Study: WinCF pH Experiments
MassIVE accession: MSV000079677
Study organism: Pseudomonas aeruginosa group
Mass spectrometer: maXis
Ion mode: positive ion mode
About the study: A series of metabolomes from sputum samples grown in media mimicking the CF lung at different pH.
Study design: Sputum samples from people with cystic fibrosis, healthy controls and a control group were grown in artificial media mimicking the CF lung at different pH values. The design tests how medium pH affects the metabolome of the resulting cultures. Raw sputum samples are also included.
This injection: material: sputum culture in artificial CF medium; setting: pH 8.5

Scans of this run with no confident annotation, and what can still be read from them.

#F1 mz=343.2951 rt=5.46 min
240.2316 : 100 = C15H30NO+, 183.1732 : 11 = C12H23O+, 241.2345 : 11, 95.0844 : 7 = C7H11+, 83.0826 : 4, 81.0665 : 4, 226.1943 : 4, 109.0975 : 4, 231.0936 : 4, 324.1426 : 4, 231.1148 : 4, 157.0571 : 4, 201.9735 : 4, 272.1449 : 4, 242.2404 : 3, 165.1647 : 3, 242.1032 : 3, 113.1321 : 3, 230.1307 : 3, 341.3061 : 3, 184.1712 : 3, 233.1864 : 3
ID: The ion is C19H39N2O3+. Likely class: Carboxylic acids and derivatives. This scan alone may not settle the call.

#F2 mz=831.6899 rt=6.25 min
184.0723 : 100 = C5H15NO4P+, 221.1613 : 11, 556.3030 : 10, 439.7303 : 10, 560.8883 : 10, 127.1514 : 9, 381.0285 : 9, 577.0946 : 9, 425.1310 : 9, 540.3564 : 9, 634.2119 : 9, 349.1953 : 8, 166.9101 : 8, 501.0951 : 8, 519.0293 : 8, 168.0652 : 8 = C8H10NO3+, 417.9806 : 8, 165.1632 : 8 = C12H21+, 285.1346 : 7, 575.5196 : 7, 185.0777 : 7, 690.6503 : 7 = C41H89NO4P+
ID: Best ion formula, uncertain: C47H96N2O7P+.

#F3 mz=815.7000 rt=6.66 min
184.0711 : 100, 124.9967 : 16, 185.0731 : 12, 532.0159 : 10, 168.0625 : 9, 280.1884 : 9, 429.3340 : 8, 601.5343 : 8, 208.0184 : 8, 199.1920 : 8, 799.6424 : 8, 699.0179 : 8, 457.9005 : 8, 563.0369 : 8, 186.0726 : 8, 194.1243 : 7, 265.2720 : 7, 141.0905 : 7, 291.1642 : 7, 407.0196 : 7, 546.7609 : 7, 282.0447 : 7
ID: The ion is C47H96N2O6P+. This scan alone may not settle the call. Much of the strong signal is not assigned to this ion.

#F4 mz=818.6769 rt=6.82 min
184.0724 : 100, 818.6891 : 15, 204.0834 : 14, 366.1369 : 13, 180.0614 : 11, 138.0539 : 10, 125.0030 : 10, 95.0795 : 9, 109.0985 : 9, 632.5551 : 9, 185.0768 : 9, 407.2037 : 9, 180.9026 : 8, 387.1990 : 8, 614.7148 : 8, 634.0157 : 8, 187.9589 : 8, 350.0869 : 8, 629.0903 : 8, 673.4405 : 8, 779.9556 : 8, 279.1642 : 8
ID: Tentatively the lipid PC O-38:2 (C46H90NO7P, [M+NH4]+). What was isolated is the M+1 isotope of that ion.

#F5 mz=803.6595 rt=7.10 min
184.0726 : 100 = C5H15NO4P+, 264.2695 : 16 = C18H34N+, 803.6633 : 11 = precursor, 621.5980 : 7 = C44H77O+, 183.1610 : 7, 462.8992 : 7, 474.1937 : 7, 591.5717 : 7, 443.2552 : 7, 378.9901 : 7, 303.1360 : 7, 603.5836 : 7, 265.2696 : 7, 306.8609 : 7, 349.2286 : 7, 389.1575 : 7, 524.1909 : 7, 145.0228 : 7, 714.1877 : 7, 662.6200 : 7 = C39H85NO4P+, 164.9205 : 6, 177.0283 : 6 = C8H5N2O3+
ID: Best ion formula, uncertain: C45H92N2O7P+.

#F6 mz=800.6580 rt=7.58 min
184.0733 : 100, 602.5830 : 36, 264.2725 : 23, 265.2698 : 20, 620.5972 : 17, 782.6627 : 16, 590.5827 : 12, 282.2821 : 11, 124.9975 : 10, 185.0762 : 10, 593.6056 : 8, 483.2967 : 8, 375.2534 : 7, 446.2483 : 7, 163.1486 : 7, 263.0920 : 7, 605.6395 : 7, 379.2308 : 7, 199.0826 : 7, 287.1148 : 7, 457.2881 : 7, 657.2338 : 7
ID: Losses from the precursor: C6H12O6 to 620.5972. By mass alone: 163.1486 C12H19+.

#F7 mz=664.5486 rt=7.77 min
366.2986 : 100 = C22H40NO3+, 321.2405 : 42 = C20H33O3+, 367.3035 : 18, 322.2431 : 15, 164.9257 : 10, 351.2535 : 9 = C21H35O4+, 317.2509 : 8, 322.2128 : 8, 319.1977 : 7, 316.2263 : 7 = C20H30NO2+, 185.0706 : 7, 371.1867 : 6, 497.3730 : 6, 325.1525 : 6, 551.4795 : 6 = C38H63O2+, 300.0808 : 6, 390.0364 : 6, 307.1848 : 6, 323.2181 : 6, 204.0893 : 5, 396.2044 : 5, 535.3451 : 5
ID: Best ion formula, uncertain: C40H74NO6+. This scan alone may not settle the call.

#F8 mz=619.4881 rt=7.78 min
321.2397 : 100 = C18H34NaO3+, 322.2454 : 31, 319.2208 : 22, 321.2022 : 13 = C17H30NaO4+, 323.2144 : 13, 301.1389 : 12, 295.1695 : 10, 319.1906 : 10, 558.0294 : 9, 194.1132 : 9, 215.0114 : 9, 350.3188 : 9, 362.2679 : 9, 617.3762 : 9, 116.9162 : 9, 350.2602 : 8, 429.2639 : 8, 347.1330 : 8, 84.0421 : 8, 138.0540 : 8, 302.0122 : 8, 553.6803 : 8
ID: Best ion formula, uncertain: C36H68NaO6+. This scan alone may not settle the call.

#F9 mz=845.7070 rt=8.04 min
184.0727 : 100 = C5H15NO4P+, 204.0885 : 25 = C11H12N2O2+•, 185.0761 : 23, 126.0515 : 21, 335.2560 : 21 = C21H35O3+, 476.1651 : 15, 108.0877 : 14, 155.9330 : 12, 283.0269 : 11, 300.2839 : 11, 72.9686 : 11, 103.1221 : 10 = C5H15N2+, 561.2880 : 10, 662.6721 : 10, 516.2203 : 10, 634.6268 : 10 = C45H80N+, 675.3405 : 10, 265.2501 : 10, 186.0697 : 10, 828.6973 : 10, 109.0965 : 9, 439.2632 : 9
ID: Tentatively the lipid PC O-40:2 (C48H94NO7P, [M+NH4]+). This scan alone may not settle the call.

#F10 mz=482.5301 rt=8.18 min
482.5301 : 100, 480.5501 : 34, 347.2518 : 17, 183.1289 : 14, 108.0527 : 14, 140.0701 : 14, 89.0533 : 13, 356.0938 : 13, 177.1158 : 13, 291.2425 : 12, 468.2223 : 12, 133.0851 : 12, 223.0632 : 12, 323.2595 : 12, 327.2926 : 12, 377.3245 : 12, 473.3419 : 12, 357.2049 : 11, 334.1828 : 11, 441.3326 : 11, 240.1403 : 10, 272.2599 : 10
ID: Unassigned.

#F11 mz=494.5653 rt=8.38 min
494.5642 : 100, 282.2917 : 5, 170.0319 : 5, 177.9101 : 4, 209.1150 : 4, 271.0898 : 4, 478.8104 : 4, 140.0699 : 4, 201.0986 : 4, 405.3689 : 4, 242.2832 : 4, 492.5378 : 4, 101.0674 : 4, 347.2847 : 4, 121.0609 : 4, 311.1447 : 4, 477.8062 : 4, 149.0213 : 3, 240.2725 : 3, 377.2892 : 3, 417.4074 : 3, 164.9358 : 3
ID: Best ion formula, uncertain: C34H72N+.

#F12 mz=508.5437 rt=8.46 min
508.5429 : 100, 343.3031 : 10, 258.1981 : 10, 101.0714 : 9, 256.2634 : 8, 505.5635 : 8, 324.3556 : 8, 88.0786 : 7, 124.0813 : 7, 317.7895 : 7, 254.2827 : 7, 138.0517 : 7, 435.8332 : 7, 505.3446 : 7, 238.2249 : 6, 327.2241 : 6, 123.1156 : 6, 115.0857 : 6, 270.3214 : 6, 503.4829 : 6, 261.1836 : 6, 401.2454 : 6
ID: Best ion formula, uncertain: C34H70NO+. This scan alone may not settle the call.

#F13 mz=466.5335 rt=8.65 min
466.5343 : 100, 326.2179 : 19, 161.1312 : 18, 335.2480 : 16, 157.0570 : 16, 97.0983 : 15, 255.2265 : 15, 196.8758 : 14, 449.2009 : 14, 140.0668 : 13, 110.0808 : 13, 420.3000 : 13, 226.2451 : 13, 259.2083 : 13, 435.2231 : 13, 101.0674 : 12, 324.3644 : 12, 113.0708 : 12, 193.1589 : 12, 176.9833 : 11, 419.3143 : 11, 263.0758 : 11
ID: Best ion formula, uncertain: C32H68N+. Much of the strong signal is not assigned to this ion.

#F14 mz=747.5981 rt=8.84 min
184.0728 : 100 = C5H15NO4P+, 605.5490 : 15, 606.5481 : 12, 185.0762 : 6, 603.5334 : 5, 604.5390 : 5 = C35H75NO4P+, 634.6025 : 4, 747.5973 : 4, 403.3108 : 4, 138.0524 : 3, 607.5540 : 3, 339.2895 : 3, 120.9702 : 2, 162.1372 : 2, 168.0678 : 2, 97.1004 : 2, 155.8389 : 2, 213.0921 : 2, 419.3025 : 2, 129.1000 : 2, 416.2715 : 2, 169.1907 : 2
ID: Best ion formula, uncertain: C41H84N2O7P+. This ion alone may not settle the call.

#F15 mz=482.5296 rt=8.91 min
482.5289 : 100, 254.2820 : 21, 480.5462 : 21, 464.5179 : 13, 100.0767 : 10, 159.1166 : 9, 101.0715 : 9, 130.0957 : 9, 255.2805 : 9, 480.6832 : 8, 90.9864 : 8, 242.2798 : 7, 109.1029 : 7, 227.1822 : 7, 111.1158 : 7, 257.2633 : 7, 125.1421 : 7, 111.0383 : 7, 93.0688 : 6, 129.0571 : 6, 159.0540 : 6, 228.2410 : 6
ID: The ion is C32H68NO+. This scan alone may not settle the call.

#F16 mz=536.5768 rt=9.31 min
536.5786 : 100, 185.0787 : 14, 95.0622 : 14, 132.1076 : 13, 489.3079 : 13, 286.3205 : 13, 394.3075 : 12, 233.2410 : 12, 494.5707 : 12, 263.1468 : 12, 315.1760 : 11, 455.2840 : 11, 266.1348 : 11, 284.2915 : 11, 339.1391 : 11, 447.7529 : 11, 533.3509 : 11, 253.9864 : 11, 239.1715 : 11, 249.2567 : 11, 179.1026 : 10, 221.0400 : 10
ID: Best ion formula, uncertain: C36H74NO+. This scan alone may not settle the call. Much of the strong signal is not assigned to this ion.

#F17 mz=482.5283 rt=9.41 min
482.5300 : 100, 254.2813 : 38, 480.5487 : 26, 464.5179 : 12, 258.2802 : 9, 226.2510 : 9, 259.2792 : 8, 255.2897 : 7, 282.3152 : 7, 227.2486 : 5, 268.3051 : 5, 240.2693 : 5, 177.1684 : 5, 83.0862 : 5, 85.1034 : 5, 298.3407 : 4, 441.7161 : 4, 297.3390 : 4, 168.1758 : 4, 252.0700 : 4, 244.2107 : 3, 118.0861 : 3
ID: The ion is C32H68NO+. This scan alone may not settle the call.

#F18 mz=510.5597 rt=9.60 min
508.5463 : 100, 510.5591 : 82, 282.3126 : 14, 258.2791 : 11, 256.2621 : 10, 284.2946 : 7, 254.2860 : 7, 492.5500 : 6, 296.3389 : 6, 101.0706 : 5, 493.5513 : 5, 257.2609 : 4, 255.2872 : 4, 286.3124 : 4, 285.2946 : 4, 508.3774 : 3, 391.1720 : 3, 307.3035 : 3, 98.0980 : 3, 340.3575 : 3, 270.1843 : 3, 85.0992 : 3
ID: Best ion formula, uncertain: C34H72NO+. This scan alone may not settle the call.

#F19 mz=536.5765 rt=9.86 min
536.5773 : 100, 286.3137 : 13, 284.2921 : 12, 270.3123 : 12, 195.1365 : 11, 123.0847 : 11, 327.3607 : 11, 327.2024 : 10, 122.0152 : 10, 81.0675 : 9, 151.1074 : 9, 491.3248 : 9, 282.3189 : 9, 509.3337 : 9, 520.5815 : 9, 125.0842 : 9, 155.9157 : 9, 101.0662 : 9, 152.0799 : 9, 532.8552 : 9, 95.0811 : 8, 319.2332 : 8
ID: Best ion formula, uncertain: C36H74NO+.

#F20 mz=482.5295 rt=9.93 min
482.5302 : 100 = precursor, 254.2832 : 25 = C17H36N+, 480.5499 : 15, 464.5171 : 12 = C32H66N+, 258.2795 : 8 = C16H36NO+, 282.3153 : 8 = C19H40N+, 465.5256 : 5, 226.2521 : 5 = C15H32N+, 255.2864 : 3, 242.2817 : 3, 240.2733 : 2, 230.2466 : 2 = C14H32NO+, 97.1010 : 2 = C7H13+, 259.2824 : 2, 149.0214 : 2, 283.3225 : 2, 296.3359 : 2, 227.2576 : 2, 85.0998 : 2, 466.5202 : 1, 286.3102 : 1 = C18H40NO+, 243.2841 : 1
ID: Ion C32H68NO+, likely [M+H]+ of C32H67NO; structure open.
Possible structures for C32H67NO [M+H]+ (probability): N-hexadecylhexadecan-1-amine oxide, CCCCCCCCCCCCCCCC[NH+]([O-])CCCCCCCCCCCCCCCC, p=26%; CCCCCCCCCCCCCCCCCC[NH+]([O-])CCCCCCCCCCCCCC (in silico), p=5%; something else, p=69%

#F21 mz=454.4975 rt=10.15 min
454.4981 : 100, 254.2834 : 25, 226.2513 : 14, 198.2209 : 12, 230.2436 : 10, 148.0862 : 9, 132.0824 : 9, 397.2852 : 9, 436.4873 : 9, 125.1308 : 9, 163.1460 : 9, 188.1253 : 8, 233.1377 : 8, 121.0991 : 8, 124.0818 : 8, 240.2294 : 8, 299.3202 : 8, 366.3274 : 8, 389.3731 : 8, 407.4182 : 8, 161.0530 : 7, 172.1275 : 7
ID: Best ion formula, uncertain: C30H64NO+.

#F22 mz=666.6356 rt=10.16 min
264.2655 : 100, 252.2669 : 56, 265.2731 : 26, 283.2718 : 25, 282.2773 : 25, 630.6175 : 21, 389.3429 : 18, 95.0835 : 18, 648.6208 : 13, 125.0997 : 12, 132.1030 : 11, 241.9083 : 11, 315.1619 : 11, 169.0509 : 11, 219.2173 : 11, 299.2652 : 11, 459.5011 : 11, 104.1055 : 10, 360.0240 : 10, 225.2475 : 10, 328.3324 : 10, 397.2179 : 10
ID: The ion is C42H84NO4+. This scan alone may not settle the call. Much of the strong signal is not assigned to this ion.
